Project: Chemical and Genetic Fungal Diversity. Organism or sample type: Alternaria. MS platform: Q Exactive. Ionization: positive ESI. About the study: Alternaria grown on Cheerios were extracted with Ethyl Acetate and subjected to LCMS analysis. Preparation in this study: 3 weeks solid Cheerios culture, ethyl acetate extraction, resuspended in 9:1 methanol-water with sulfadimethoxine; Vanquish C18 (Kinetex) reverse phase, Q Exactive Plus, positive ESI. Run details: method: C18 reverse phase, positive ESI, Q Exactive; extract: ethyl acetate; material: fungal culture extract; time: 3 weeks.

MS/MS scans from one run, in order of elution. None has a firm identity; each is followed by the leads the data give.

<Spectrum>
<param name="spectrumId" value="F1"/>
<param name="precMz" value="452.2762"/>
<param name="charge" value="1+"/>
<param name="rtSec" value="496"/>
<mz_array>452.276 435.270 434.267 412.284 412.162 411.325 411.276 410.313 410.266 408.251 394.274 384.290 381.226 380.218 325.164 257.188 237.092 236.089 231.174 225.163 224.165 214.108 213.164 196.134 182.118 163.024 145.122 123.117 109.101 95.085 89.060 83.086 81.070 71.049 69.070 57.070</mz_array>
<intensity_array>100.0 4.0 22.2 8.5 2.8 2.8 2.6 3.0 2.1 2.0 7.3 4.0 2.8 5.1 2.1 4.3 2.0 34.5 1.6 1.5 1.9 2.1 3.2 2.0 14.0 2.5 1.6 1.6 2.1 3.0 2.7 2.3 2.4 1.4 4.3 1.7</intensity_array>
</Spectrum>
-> Tentatively Antibiotic PF 1052, CCC(C)C1C(=O)C(=C(O)C2C3C(C)CC(C)CC3C=CC2C2(C)OC2C)C(=O)N1C or a related isomer (C26H39NO4, [M+Na]+). A better scan would help confirm this. Estimated probability 0.61.
Peak assignments: m/z 452.276 precursor; m/z 434.267 C26H37NNaO3+ (H2O lost); m/z 412.284 C26H38NO3+ (HNaO lost); m/z 410.266 C24H37NNaO3+ (C2H2O lost); m/z 408.251 C24H35NNaO3+ (C2H4O lost); m/z 394.274 C26H36NO2+ (H3NaO2 lost); m/z 384.290 C25H38NO2+ (CHNaO2 lost); m/z 257.188 C16H26NaO+; m/z 236.089 C10H15NNaO4+; m/z 231.174 C16H23O+; m/z 225.163 C17H21+; m/z 224.165 C13H22NO2+; m/z 214.108 C10H16NO4+; m/z 213.164 C16H21+; m/z 196.134 C11H18NO2+; m/z 182.118 C10H16NO2+; m/z 145.122 C8H17O2+; m/z 123.117 C9H15+; m/z 109.101 C8H13+; m/z 95.085 C7H11+; m/z 83.086 C6H11+; m/z 81.070 C6H9+; m/z 69.070 C5H9+; m/z 57.070 C4H9+
Structure candidates for C26H39NO4 [M+Na]+, most likely first: Antibiotic PF 1052, CCC(C)C1C(=O)C(=C(O)C2C3C(C)CC(C)CC3C=CC2C2(C)OC2C)C(=O)N1C, p=0.61; C=C(C(C)O)C1C=CC2CC(C)CC(C)C2C1C(O)=C1C(=O)C(C(C)CC)N(C)C1=O, p=0.06; CC1=CC2CC(C)CC(C)C2C(C(=O)C2=C(O)C(C(C)C)N(C)C2=O)C1C1(C)OC1C, p=0.05; something else, p=0.28

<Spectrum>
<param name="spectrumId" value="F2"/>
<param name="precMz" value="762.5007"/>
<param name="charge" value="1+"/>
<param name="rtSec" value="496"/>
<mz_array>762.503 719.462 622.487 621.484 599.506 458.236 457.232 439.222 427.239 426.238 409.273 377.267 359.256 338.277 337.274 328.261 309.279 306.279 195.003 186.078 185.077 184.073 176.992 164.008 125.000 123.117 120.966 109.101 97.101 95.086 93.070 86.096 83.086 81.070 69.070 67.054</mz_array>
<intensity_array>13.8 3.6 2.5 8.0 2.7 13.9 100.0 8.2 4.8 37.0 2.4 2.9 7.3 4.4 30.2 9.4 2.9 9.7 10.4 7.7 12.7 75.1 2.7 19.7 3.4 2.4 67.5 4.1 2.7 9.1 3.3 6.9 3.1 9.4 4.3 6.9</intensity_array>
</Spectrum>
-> Ion formula probably C41H74NNaO8P+. Estimated probability 0.71.
Peak assignments: m/z 762.503 precursor; m/z 621.484 C39H66NaO4+; m/z 457.232 C21H39NaO7P+; m/z 439.222 C21H37NaO6P+; m/z 426.238 C20H38NNaO5P+; m/z 359.256 C21H36NaO3+; m/z 337.274 C21H37O3+; m/z 328.261 C20H35NNaO+; m/z 306.279 C20H36NO+; m/z 195.003 C3H9NaO6P+; m/z 164.008 C2H8NNaO4P+; m/z 109.101 C8H13+; m/z 95.086 C7H11+; m/z 86.096 C5H12N+; m/z 81.070 C6H9+; m/z 69.070 C5H9+; m/z 67.054 C5H7+

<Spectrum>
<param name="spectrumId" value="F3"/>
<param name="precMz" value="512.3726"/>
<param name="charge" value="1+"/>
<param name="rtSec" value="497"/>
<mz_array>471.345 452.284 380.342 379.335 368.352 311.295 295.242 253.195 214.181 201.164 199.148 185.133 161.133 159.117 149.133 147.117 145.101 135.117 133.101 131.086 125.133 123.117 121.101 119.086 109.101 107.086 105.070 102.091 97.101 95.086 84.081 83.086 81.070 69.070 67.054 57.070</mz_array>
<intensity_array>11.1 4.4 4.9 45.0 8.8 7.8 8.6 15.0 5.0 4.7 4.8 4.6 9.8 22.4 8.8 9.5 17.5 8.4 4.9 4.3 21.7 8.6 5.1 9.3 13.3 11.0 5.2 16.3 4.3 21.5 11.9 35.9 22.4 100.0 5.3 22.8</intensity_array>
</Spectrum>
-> Ion formula probably C32H50NO4+. Estimated probability 0.60.
Peak assignments: m/z 379.335 C28H43+; m/z 311.295 C20H39O2+; m/z 295.242 C22H31+; m/z 253.195 C19H25+; m/z 214.181 C12H24NO2+; m/z 201.164 C15H21+; m/z 199.148 C15H19+; m/z 185.133 C14H17+; m/z 161.133 C12H17+; m/z 159.117 C12H15+; m/z 149.133 C11H17+; m/z 147.117 C11H15+; m/z 145.101 C11H13+; m/z 135.117 C10H15+; m/z 133.101 C10H13+; m/z 131.086 C10H11+; m/z 125.133 C9H17+; m/z 123.117 C9H15+; m/z 119.086 C9H11+; m/z 109.101 C8H13+; m/z 107.086 C8H11+; m/z 105.070 C8H9+; m/z 102.091 C5H12NO+; m/z 97.101 C7H13+; m/z 95.086 C7H11+; m/z 84.081 C5H10N+; m/z 83.086 C6H11+; m/z 81.070 C6H9+; m/z 69.070 C5H9+; m/z 67.054 C5H7+; m/z 57.070 C4H9+
Structure candidates for C32H49NO4 [M+H]+, most likely first: 1-(ergostan-3beta-yl)-aspartate, CC(C)C(C)C=CC(C)C1CCC2C3=CC=C4CC(OC(=O)C(N)CC(=O)O)CCC4(C)C3CCC21C, p=0.41; something else, p=0.59

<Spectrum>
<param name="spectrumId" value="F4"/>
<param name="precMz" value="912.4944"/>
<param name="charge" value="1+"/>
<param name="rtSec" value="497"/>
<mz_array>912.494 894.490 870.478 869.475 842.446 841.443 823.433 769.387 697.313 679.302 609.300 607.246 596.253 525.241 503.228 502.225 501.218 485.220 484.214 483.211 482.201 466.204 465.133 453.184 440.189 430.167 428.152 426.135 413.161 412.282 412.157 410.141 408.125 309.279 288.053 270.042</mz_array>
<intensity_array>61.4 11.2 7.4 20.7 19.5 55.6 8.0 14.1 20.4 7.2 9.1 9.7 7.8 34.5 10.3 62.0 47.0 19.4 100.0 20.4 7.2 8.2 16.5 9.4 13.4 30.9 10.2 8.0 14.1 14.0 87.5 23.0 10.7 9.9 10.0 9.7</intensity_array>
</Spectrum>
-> No formula scored well. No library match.

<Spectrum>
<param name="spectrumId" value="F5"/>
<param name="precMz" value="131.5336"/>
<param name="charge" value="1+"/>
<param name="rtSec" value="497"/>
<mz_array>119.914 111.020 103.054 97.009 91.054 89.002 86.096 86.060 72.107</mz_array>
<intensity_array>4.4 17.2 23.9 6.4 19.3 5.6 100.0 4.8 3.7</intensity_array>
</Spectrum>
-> No formula scored well. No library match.

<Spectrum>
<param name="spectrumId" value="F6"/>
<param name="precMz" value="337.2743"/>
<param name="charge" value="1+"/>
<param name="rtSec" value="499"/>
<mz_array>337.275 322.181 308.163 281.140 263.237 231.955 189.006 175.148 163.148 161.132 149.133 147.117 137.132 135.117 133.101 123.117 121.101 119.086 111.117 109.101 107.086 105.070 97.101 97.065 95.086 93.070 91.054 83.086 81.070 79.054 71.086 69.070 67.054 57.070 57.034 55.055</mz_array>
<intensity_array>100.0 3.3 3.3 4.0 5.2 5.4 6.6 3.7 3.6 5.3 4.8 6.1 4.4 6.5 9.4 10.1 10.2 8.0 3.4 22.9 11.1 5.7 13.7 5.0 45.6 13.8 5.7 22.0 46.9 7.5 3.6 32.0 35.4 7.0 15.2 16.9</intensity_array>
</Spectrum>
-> Likely the lipid MG 18:2 (C21H38O4, [M+H-H2O]+). Estimated probability 0.70.
Peak assignments: m/z 337.275 precursor; m/z 263.237 C18H31O+ (C3H6O2 lost); m/z 175.148 C13H19+; m/z 163.148 C12H19+; m/z 161.132 C12H17+; m/z 149.133 C11H17+; m/z 147.117 C11H15+; m/z 137.132 C10H17+; m/z 135.117 C10H15+; m/z 133.101 C10H13+; m/z 123.117 C9H15+; m/z 119.086 C9H11+; m/z 111.117 C8H15+; m/z 109.101 C8H13+; m/z 107.086 C8H11+; m/z 105.070 C8H9+; m/z 97.101 C7H13+; m/z 97.065 C6H9O+; m/z 95.086 C7H11+; m/z 93.070 C7H9+; m/z 91.054 C7H7+; m/z 83.086 C6H11+; m/z 81.070 C6H9+; m/z 79.054 C6H7+; m/z 71.086 C5H11+; m/z 69.070 C5H9+; m/z 67.054 C5H7+; m/z 57.070 C4H9+; m/z 57.034 C3H5O+; m/z 55.055 C4H7+

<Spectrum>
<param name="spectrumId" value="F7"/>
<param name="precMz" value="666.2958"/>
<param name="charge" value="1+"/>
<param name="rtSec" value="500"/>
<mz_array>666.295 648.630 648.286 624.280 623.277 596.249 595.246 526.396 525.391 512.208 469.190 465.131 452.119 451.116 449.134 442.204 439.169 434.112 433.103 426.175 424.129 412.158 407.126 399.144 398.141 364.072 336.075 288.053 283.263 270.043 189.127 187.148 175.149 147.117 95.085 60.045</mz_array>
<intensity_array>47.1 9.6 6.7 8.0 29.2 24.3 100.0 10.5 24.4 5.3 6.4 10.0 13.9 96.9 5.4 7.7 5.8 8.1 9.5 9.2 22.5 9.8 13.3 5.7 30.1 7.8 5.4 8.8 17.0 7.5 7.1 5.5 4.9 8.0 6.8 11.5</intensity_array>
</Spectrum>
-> Fragments with one fitting formula: 147.117 C11H15+, 95.085 C7H11+, 60.045 C2H6NO+. No formula scored well. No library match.

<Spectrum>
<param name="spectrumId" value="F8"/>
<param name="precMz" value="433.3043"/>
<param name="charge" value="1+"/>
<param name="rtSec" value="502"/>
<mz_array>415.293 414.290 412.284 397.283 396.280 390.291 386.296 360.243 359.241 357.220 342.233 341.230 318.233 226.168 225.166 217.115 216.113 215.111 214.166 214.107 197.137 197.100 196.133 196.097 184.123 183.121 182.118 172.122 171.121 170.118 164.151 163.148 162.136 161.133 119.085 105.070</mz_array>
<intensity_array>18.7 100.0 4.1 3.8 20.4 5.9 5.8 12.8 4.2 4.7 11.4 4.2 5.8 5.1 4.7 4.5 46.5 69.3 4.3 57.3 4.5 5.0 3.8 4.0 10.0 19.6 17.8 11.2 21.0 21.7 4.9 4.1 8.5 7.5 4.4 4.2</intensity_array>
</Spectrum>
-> Fragments with one fitting formula: 170.118 C9H16NO2+, 161.133 C12H17+. No formula scored well. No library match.

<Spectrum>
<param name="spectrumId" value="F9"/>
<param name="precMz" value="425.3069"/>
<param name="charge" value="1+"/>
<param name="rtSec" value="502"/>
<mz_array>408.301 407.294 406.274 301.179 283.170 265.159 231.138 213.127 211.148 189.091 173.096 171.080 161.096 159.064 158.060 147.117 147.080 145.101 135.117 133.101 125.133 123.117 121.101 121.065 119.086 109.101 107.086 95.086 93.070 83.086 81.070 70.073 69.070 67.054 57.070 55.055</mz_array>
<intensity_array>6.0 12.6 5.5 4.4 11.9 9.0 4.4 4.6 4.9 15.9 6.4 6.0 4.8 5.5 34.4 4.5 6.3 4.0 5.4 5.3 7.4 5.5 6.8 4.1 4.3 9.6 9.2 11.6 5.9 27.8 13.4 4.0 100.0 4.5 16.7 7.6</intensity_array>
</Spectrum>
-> Fragments with one fitting formula: 135.117 C10H15+, 133.101 C10H13+, 125.133 C9H17+, 123.117 C9H15+, 109.101 C8H13+, 107.086 C8H11+, 95.086 C7H11+, 93.070 C7H9+, 83.086 C6H11+, 81.070 C6H9+, 69.070 C5H9+, 57.070 C4H9+, 55.055 C4H7+. No formula scored well. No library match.

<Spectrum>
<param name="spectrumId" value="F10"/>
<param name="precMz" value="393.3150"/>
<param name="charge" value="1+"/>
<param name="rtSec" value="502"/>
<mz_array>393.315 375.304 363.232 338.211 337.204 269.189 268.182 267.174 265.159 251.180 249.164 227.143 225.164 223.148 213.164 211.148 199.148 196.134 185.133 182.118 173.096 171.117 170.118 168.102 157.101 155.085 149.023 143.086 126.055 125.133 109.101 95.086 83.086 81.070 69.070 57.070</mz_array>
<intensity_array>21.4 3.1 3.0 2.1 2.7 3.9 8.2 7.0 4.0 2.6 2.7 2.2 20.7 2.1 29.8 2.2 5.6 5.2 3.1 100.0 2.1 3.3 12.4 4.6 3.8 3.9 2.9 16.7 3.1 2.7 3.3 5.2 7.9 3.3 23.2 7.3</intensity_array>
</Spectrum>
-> Composition C28H41O+; not identified further. A better scan would help confirm this. Some main peaks are unassigned, so the spectrum may be mixed.

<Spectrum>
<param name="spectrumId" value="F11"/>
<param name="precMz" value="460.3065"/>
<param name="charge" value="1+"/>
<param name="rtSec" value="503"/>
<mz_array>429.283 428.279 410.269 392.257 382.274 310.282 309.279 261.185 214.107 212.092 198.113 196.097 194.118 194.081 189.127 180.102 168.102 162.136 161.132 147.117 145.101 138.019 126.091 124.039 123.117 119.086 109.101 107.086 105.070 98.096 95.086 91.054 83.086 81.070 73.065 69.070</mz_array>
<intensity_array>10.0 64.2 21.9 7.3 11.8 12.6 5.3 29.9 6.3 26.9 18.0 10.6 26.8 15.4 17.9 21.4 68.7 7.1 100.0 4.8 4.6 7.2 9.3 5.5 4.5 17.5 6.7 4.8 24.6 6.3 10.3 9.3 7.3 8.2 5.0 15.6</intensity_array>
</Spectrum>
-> Ion C27H42NO5+, likely [M+H]+ of C27H41NO5; structure open. Estimated probability 0.87.
Peak assignments: m/z 428.279 C26H38NO4+ (CH4O lost); m/z 410.269 C26H36NO3+ (CH6O2 lost); m/z 392.257 C26H34NO2+ (CH8O3 lost); m/z 382.274 C25H36NO2+ (C2H6O3 lost); m/z 309.279 C20H37O2+; m/z 261.185 C17H25O2+; m/z 214.107 C10H16NO4+; m/z 212.092 C10H14NO4+; m/z 198.113 C10H16NO3+; m/z 196.097 C10H14NO3+; m/z 194.118 C11H16NO2+; m/z 194.081 C10H12NO3+; m/z 189.127 C13H17O+; m/z 180.102 C10H14NO2+; m/z 168.102 C9H14NO2+; m/z 161.132 C12H17+; m/z 147.117 C11H15+; m/z 145.101 C11H13+; m/z 138.019 C6H4NO3+; m/z 126.091 C7H12NO+; m/z 124.039 C6H6NO2+; m/z 123.117 C9H15+; m/z 119.086 C9H11+; m/z 109.101 C8H13+; m/z 107.086 C8H11+; m/z 105.070 C8H9+; m/z 98.096 C6H12N+; m/z 95.086 C7H11+; m/z 91.054 C7H7+; m/z 83.086 C6H11+; m/z 81.070 C6H9+; m/z 73.065 C4H9O+; m/z 69.070 C5H9+

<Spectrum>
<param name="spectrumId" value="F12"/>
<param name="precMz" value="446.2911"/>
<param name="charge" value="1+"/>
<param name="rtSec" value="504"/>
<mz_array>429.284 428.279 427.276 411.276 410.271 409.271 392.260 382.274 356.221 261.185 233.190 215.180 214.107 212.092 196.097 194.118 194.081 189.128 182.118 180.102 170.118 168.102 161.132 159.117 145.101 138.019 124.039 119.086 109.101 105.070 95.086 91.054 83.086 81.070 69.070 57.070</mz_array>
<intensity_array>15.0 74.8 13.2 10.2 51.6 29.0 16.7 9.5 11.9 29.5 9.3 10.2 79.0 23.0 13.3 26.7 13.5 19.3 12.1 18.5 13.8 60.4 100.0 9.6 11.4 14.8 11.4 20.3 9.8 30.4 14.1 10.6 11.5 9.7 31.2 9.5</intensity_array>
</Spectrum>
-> Ion formula probably C26H40NO5+. A better scan would help confirm this. Estimated probability 0.63.
Peak assignments: m/z 428.279 C26H38NO4+ (H2O lost); m/z 392.260 C26H34NO2+ (3 H2O lost); m/z 382.274 C25H36NO2+ (CH2O2 + H2O lost); m/z 356.221 C22H30NO3+ (C4H10O2 lost); m/z 261.185 C17H25O2+; m/z 233.190 C16H25O+; m/z 215.180 C16H23+; m/z 214.107 C10H16NO4+; m/z 212.092 C10H14NO4+; m/z 196.097 C10H14NO3+; m/z 194.118 C11H16NO2+; m/z 194.081 C10H12NO3+; m/z 189.128 C13H17O+; m/z 182.118 C10H16NO2+; m/z 180.102 C10H14NO2+; m/z 170.118 C9H16NO2+; m/z 168.102 C9H14NO2+; m/z 161.132 C12H17+; m/z 159.117 C12H15+; m/z 145.101 C11H13+; m/z 138.019 C6H4NO3+; m/z 124.039 C6H6NO2+; m/z 119.086 C9H11+; m/z 109.101 C8H13+; m/z 105.070 C8H9+; m/z 95.086 C7H11+; m/z 91.054 C7H7+; m/z 83.086 C6H11+; m/z 81.070 C6H9+; m/z 69.070 C5H9+; m/z 57.070 C4H9+

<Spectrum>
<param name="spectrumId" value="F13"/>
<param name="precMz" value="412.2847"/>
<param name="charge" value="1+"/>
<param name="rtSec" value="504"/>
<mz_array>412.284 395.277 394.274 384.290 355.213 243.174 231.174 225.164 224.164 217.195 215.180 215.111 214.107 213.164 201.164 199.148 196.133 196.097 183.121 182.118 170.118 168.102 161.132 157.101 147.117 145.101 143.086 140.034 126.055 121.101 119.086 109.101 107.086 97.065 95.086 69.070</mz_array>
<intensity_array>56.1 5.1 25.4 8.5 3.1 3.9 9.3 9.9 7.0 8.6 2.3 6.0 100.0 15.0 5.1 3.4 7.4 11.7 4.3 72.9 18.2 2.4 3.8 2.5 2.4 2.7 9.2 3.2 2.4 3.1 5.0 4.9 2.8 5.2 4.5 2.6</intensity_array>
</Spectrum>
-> Composition C26H38NO3+; not identified further. Likely class: Prenol lipids. Estimated probability 0.99.
Peak assignments: m/z 412.284 precursor; m/z 394.274 C26H36NO2+ (H2O lost); m/z 384.290 C25H38NO2+ (CO lost); m/z 231.174 C16H23O+; m/z 225.164 C17H21+; m/z 224.164 C13H22NO2+; m/z 217.195 C16H25+; m/z 213.164 C16H21+; m/z 201.164 C15H21+; m/z 196.133 C11H18NO2+; m/z 196.097 C10H14NO3+; m/z 182.118 C10H16NO2+; m/z 170.118 C9H16NO2+; m/z 143.086 C11H11+; m/z 119.086 C9H11+; m/z 109.101 C8H13+; m/z 97.065 C6H9O+; m/z 95.086 C7H11+

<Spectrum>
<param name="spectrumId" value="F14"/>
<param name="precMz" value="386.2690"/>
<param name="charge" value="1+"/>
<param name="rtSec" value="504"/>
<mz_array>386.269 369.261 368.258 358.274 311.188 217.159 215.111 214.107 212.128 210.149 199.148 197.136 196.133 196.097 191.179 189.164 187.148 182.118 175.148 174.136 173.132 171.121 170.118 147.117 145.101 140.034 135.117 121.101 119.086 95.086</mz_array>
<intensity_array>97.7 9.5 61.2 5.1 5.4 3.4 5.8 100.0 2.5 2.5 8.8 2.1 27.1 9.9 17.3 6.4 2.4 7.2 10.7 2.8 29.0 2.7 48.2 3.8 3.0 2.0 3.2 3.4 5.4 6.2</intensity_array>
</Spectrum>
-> Ion C24H36NO3+, likely [M+H]+ of C24H35NO3; structure open. Estimated probability 0.92.
Peak assignments: m/z 386.269 precursor; m/z 368.258 C24H34NO2+ (H2O lost); m/z 358.274 C23H36NO2+ (CO lost); m/z 199.148 C15H19+; m/z 196.133 C11H18NO2+; m/z 196.097 C10H14NO3+; m/z 191.179 C14H23+; m/z 189.164 C14H21+; m/z 182.118 C10H16NO2+; m/z 175.148 C13H19+; m/z 173.132 C13H17+; m/z 170.118 C9H16NO2+; m/z 119.086 C9H11+; m/z 95.086 C7H11+

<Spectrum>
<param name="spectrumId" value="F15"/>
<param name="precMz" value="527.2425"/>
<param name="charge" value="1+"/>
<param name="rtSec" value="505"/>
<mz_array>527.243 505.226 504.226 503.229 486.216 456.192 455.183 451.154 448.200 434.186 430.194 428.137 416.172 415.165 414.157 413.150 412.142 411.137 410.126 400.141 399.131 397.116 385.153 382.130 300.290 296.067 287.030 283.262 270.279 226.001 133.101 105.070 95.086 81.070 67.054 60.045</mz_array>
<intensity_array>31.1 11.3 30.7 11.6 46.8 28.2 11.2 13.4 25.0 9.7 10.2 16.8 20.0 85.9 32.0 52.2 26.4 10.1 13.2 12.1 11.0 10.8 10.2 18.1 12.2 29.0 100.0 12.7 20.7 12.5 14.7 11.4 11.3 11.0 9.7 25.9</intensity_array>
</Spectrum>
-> Fragments with one fitting formula: 133.101 C10H13+, 105.070 C8H9+, 95.086 C7H11+, 81.070 C6H9+, 67.054 C5H7+, 60.045 C2H6NO+. No formula scored well. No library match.
